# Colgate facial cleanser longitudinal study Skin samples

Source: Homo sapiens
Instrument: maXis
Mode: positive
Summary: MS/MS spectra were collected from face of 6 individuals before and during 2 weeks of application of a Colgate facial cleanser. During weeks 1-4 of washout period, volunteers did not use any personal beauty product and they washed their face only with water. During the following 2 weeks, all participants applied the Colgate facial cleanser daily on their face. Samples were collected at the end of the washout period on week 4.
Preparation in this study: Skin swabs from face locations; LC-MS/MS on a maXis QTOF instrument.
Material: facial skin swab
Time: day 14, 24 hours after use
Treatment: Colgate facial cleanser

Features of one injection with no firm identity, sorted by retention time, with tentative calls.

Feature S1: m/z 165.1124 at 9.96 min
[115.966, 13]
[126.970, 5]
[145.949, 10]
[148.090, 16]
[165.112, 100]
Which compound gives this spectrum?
Best ion formula, uncertain: C8H13N4+. This scan alone may not settle the call.

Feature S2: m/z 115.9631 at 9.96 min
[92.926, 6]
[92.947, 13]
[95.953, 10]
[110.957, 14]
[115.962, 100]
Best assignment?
Likely inorganic or metal-containing ion. Confidence 0.80.

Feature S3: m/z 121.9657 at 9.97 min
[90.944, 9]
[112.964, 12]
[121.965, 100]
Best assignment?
Likely inorganic or metal-containing ion. This scan alone may not settle the call. Confidence 0.66.

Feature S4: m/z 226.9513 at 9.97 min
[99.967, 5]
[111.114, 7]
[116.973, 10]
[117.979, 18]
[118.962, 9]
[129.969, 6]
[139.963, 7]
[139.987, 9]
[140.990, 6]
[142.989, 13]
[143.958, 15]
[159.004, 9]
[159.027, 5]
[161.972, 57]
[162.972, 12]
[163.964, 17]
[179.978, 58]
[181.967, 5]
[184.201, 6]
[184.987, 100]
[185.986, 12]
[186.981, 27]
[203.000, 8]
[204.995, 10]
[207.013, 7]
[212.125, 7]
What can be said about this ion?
Likely inorganic or metal-containing ion. Confidence 0.80.

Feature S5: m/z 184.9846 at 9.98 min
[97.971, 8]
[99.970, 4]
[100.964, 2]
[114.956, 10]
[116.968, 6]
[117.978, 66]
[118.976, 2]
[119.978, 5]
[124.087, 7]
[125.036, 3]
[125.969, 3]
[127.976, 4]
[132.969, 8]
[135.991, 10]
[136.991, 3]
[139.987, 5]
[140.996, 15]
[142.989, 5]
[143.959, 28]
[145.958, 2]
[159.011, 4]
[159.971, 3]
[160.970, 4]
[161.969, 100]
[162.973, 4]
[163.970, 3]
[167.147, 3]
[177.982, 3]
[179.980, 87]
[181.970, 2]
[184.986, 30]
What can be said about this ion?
Likely inorganic or metal-containing ion. Confidence 0.80.

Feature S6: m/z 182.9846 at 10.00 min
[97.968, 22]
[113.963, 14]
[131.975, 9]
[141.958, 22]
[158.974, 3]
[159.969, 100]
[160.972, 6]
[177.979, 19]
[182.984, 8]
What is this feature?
Likely inorganic or metal-containing ion. Confidence 0.80.

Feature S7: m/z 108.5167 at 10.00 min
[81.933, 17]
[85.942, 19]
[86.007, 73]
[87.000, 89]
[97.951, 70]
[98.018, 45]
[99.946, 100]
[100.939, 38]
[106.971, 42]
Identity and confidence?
Likely inorganic or metal-containing ion. This scan alone may not settle the call. Confidence 0.76.

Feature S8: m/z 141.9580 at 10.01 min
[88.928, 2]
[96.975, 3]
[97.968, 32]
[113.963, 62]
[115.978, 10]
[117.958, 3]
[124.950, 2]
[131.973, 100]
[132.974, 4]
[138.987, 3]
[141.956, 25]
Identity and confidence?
Likely inorganic or metal-containing ion. Confidence 0.80.

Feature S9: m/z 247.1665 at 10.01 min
[83.055, 5]
[124.086, 100] C6H10N3+
[125.091, 4]
[131.979, 5]
[165.110, 8]
[166.878, 4]
[172.862, 4]
[188.120, 6]
[200.862, 6]
[206.141, 12] C10H16N5+ (loss of C2H3N)
[208.872, 5]
[214.889, 4]
[224.912, 7]
[225.954, 5]
[226.888, 14]
[228.891, 5]
[240.925, 6]
[243.011, 4]
[247.166, 54] C12H19N6+ (precursor)
Annotation?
Ion formula C12H19N6+; adduct and structure open. This scan alone may not settle the call. Confidence 0.92.
